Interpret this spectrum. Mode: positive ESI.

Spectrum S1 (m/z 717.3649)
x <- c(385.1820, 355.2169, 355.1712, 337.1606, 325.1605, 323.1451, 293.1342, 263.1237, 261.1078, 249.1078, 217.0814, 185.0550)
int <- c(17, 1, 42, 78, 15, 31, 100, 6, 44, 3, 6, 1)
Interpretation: Formula candidates: C34H57N2O12S+ (score 0.32, explains 98%). Retention time: 3.9 min.

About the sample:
The study covers: Epicoccum, Bacillus
Instrument: Q Exactive
Preparation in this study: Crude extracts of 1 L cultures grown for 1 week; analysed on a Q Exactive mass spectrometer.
Material: crude extract of culture
Setting: light
Time: 1 week
Data set: Florida Citrus Strains crude extracts - 02212020
